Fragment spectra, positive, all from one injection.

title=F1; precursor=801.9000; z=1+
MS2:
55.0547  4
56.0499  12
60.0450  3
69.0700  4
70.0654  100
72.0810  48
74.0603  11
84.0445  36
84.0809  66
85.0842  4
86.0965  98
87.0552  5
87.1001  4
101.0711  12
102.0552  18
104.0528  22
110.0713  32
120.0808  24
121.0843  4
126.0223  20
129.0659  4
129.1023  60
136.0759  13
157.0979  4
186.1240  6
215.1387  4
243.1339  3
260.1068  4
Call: By mass alone: 120.0808 C8H10N+, 110.0713 C5H8N3+, 102.0552 C4H8NO2+, 86.0965 C5H12N+, 84.0809 C5H10N+, 84.0445 C4H6NO+, 72.0810 C4H10N+, 70.0654 C4H8N+. Possible markers: 120.0808 (phenylalanine immonium), 110.0713 (histidine immonium), 86.0965 (leucine or isoleucine immonium). Formula: undetermined. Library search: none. RT 3.9 min.

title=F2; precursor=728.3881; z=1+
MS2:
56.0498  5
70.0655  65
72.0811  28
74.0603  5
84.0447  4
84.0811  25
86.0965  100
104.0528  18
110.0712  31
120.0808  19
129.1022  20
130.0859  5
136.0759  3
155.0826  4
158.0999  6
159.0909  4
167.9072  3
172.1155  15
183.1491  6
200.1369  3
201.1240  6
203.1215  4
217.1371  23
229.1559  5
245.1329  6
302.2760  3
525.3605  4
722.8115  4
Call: By mass alone: 120.0808 C8H10N+, 110.0712 C5H8N3+, 86.0965 C5H12N+, 84.0811 C5H10N+, 74.0603 C3H8NO+, 72.0811 C4H10N+, 70.0655 C4H8N+, 56.0498 C3H6N+. Possible markers: 120.0808 (phenylalanine immonium), 110.0712 (histidine immonium), 86.0965 (leucine or isoleucine immonium). Formula: undetermined. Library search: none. RT 3.9 min.

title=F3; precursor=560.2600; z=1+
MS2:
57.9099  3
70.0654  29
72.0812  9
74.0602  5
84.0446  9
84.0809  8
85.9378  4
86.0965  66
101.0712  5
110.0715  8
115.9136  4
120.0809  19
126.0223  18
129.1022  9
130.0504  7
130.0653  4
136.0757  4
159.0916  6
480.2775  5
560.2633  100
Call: By mass alone: 159.0916 C10H11N2+, 130.0504 C5H8NO3+, 120.0809 C8H10N+, 86.0965 C5H12N+, 84.0809 C5H10N+, 84.0446 C4H6NO+, 72.0812 C4H10N+, 70.0654 C4H8N+. Possible markers: 120.0809 (phenylalanine immonium), 86.0965 (leucine or isoleucine immonium), 70.0654 (proline immonium). Formula: undetermined. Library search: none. RT 4.0 min.

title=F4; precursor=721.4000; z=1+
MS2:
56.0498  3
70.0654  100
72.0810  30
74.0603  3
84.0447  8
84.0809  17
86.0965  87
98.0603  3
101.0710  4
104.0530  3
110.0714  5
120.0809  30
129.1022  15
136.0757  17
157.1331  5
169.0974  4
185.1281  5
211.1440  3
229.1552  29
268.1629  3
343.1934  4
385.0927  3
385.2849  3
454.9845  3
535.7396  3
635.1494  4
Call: By mass alone: 136.0757 C8H10NO+, 120.0809 C8H10N+, 110.0714 C5H8N3+, 86.0965 C5H12N+, 84.0809 C5H10N+, 84.0447 C4H6NO+, 72.0810 C4H10N+, 70.0654 C4H8N+. Possible markers: 136.0757 (tyrosine immonium), 120.0809 (phenylalanine immonium), 86.0965 (leucine or isoleucine immonium). Tentative formulas, best first: C48H53N2O4+ 0.18. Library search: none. RT 3.9 min.

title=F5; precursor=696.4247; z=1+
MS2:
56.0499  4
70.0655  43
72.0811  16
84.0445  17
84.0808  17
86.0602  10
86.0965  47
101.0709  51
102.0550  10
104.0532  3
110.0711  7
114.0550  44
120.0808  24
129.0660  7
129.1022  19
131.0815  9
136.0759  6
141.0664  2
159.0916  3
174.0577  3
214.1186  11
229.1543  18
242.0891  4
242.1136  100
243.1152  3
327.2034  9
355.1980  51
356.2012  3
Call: Tentative composition C33H58N7O9+. RT 3.9 min.

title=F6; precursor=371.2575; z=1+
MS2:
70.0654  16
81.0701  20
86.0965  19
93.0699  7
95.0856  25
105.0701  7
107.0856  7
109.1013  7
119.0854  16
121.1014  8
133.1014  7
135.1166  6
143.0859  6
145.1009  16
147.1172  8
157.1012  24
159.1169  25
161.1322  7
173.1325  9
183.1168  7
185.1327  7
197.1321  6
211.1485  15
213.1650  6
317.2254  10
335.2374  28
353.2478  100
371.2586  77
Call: Neutral losses: H2O to 353.2478, 2 H2O to 335.2374. By mass alone: 159.1169 C12H15+, 157.1012 C12H13+, 145.1009 C11H13+, 119.0854 C9H11+, 95.0856 C7H11+, 86.0965 C5H12N+, 81.0701 C6H9+, 70.0654 C4H8N+. Possible markers: 86.0965 (leucine or isoleucine immonium), 70.0654 (proline immonium). Formula: undetermined. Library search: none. RT 3.9 min.

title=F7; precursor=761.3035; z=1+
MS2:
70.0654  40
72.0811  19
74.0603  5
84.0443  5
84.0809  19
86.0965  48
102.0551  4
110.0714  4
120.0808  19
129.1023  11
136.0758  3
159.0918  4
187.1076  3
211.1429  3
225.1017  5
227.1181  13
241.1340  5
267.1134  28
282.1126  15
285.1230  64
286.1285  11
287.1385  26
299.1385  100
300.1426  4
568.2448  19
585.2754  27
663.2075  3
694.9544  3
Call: Tentatively C=CC1=C(C)C(=CC2=NC(Cc3[nH]c(C=C4NC(=O)C(C)=C4C=C)c(C)c3CCC(=O)OC3OC(C(=O)O)C(O)C(O)C3O)C(CCC(=O)O)=C2C)NC1=O or a related isomer (C39H44N4O12, [M+H]+). RT 4.0 min.
Ranked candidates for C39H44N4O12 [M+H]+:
- C=CC1=C(C)C(=CC2=NC(Cc3[nH]c(C=C4NC(=O)C(C)=C4C=C)c(C)c3CCC(=O)OC3OC(C(=O)O)C(O)C(O)C3O)C(CCC(=O)O)=C2C)NC1=O, p=0.24
- Bilirubin glucuronide, C=CC1=C(C)C(=Cc2[nH]c(Cc3[nH]c(C=C4NC(=O)C(C)=C4C=C)c(C)c3CCC(=O)O)c(CCC(=O)OC3OC(C(=O)O)C(O)C(O)C3O)c2C)NC1=O, p=0.21
- C=CC1=C(C)C(=Cc2[nH]c(Cc3[nH]c(C=C4NC(=O)C(C)=C4C=C)c(C)c3CCC(=O)OC3C(O)C(O)OC(C(=O)O)C3O)c(CCC(=O)O)c2C)NC1=O, p=0.04
- C=CC1=C(C)C(=Cc2[nH]c(Cc3[nH]c(C=C4NC(=O)C(C)=C4C=C)c(C)c3CCC(=O)O)c(CCC(=O)OC3C(O)C(O)OC(C(=O)O)C3O)c2C)NC1=O, p=0.04
- something else, p=0.47

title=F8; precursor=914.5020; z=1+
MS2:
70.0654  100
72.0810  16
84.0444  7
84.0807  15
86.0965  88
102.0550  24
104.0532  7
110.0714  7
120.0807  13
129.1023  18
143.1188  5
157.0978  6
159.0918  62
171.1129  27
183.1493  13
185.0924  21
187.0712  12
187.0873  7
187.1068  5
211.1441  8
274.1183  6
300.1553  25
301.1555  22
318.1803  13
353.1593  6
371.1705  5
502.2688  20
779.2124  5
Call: Tentative composition C44H68N9O12+. This ion alone may not settle the call. RT 3.9 min.

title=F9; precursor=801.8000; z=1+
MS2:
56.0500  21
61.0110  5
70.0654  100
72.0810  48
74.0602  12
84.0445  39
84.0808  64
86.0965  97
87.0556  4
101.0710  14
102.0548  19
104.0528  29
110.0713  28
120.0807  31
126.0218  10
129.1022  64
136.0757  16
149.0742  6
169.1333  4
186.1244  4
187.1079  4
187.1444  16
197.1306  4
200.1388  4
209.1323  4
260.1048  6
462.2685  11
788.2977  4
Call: By mass alone: 120.0807 C8H10N+, 110.0713 C5H8N3+, 86.0965 C5H12N+, 84.0808 C5H10N+, 84.0445 C4H6NO+, 72.0810 C4H10N+, 70.0654 C4H8N+, 56.0500 C3H6N+. Possible markers: 120.0807 (phenylalanine immonium), 110.0713 (histidine immonium), 86.0965 (leucine or isoleucine immonium). Formula: undetermined. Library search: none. RT 4.1 min.

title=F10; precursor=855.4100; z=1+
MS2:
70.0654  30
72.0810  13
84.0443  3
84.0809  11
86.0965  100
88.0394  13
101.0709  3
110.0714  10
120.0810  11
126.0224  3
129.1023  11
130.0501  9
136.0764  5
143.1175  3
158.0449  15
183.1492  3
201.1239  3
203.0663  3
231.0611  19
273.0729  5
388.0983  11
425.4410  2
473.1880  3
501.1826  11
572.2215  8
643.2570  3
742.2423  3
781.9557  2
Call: By mass alone: 158.0449 C6H8NO4+, 120.0810 C8H10N+, 110.0714 C5H8N3+, 88.0394 C3H6NO2+, 86.0965 C5H12N+, 84.0809 C5H10N+, 72.0810 C4H10N+, 70.0654 C4H8N+. Possible markers: 86.0965 (leucine or isoleucine immonium), 70.0654 (proline immonium). Formula: undetermined. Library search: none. RT 3.9 min.

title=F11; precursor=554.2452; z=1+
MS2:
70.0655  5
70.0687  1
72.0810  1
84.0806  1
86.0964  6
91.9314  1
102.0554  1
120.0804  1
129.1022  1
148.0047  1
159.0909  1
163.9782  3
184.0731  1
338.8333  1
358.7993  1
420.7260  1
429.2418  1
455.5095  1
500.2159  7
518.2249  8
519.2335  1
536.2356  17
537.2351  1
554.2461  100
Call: Neutral losses: H2O to 536.2356, 2 H2O to 518.2249. By mass alone: 120.0804 C8H10N+, 86.0964 C5H12N+, 70.0655 C4H8N+. Possible markers: 70.0655 (proline immonium). Formula: undetermined. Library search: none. RT 4.1 min.

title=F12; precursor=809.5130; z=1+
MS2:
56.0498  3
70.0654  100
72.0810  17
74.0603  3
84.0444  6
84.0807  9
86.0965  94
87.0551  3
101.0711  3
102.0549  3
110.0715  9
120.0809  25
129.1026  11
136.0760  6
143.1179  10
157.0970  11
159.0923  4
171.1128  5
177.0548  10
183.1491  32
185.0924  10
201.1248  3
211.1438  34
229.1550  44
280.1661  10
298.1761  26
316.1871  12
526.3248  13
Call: Tentatively CCC(C)C(NC(=O)C(N)CO)C(=O)NC(C(=O)N1CCCC1C(=O)NCC(=O)NC(CC(C)C)C(=O)N1CCCC1C(=O)NC(CC(C)C)C(=O)O)C(C)CC or a related isomer (C39H68N8O10, [M+H]+). RT 3.9 min.

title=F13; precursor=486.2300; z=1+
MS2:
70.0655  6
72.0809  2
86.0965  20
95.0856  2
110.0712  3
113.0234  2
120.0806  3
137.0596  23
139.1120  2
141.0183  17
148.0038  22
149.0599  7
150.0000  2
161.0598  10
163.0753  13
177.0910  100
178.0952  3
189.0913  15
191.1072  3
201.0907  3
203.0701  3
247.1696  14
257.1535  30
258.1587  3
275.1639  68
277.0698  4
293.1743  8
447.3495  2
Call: By mass alone: 86.0965 C5H12N+, 70.0655 C4H8N+. Possible markers: 86.0965 (leucine or isoleucine immonium). Formula: undetermined. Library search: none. RT 4.0 min.

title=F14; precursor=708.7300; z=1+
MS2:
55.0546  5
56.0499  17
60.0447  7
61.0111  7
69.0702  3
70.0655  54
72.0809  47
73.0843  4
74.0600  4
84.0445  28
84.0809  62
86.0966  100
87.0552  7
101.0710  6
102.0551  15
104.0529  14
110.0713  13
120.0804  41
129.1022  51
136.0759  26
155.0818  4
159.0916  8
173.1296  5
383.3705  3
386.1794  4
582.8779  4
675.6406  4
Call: By mass alone: 136.0759 C8H10NO+, 120.0804 C8H10N+, 86.0966 C5H12N+, 84.0809 C5H10N+, 84.0445 C4H6NO+, 72.0809 C4H10N+, 70.0655 C4H8N+, 56.0499 C3H6N+. Possible markers: 136.0759 (tyrosine immonium), 120.0804 (phenylalanine immonium), 86.0966 (leucine or isoleucine immonium). Formula: undetermined. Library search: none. RT 4.0 min.

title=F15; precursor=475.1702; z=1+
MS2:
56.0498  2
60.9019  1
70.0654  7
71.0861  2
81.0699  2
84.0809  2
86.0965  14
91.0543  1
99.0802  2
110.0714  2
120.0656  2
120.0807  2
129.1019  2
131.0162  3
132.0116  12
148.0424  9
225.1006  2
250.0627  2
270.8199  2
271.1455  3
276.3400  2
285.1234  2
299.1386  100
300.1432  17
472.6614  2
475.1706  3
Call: Neutral losses: C6H8O6 to 299.1386. By mass alone: 86.0965 C5H12N+, 70.0654 C4H8N+. Formula: undetermined. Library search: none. RT 4.0 min.

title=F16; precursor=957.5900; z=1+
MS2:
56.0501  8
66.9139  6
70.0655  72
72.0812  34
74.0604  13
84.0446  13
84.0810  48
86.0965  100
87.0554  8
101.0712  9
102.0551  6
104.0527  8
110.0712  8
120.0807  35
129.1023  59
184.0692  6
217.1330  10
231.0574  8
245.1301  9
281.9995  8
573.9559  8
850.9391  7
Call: Tentative composition C48H82N6NaO12+. This ion alone may not settle the call. RT 4.1 min.

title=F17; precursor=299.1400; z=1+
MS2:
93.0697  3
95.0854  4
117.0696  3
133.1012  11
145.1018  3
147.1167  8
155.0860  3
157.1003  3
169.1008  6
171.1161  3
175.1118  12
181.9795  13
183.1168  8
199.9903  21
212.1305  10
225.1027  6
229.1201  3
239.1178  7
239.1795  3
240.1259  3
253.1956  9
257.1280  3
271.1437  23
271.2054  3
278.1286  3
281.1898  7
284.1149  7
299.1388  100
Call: Reads as calcium adduct ion (CaC10H28N2O3Cl+). RT 4.0 min.

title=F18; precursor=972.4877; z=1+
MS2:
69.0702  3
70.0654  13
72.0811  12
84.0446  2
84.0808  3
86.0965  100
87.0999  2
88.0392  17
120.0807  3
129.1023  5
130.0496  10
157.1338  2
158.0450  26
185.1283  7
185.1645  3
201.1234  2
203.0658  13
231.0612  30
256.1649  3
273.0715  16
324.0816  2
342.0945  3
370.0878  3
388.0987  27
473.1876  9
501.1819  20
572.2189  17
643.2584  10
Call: Tentative composition C50H67N8O12+. The selected precursor is its M+1 isotope peak. RT 3.9 min.

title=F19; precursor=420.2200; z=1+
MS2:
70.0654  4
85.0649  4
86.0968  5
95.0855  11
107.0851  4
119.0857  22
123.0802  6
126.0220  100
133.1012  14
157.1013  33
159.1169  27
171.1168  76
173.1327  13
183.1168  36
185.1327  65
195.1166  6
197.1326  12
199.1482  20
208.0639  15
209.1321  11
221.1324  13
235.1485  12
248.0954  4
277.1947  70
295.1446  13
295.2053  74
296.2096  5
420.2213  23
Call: By mass alone: 173.1327 C13H17+, 171.1168 C13H15+, 159.1169 C12H15+, 157.1013 C12H13+, 133.1012 C10H13+, 123.0802 C8H11O+, 119.0857 C9H11+, 95.0855 C7H11+. Tentative formulas, best first: C23H34NO4S+ 0.67; C26H31ClN3+ 0.33. The first would be C23H33NO4S as [M+H]+. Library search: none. RT 4.0 min.

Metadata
Species: Mus musculus
Acquired on: Q Exactive
Preparation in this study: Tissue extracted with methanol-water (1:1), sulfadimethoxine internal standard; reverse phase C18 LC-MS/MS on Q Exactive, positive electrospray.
Extract: methanol-water (1:1)
Material: duodenum
Method: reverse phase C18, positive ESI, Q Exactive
Data set: ABX 3D Mouse Plates 1-16
Keywords: 3DMouse
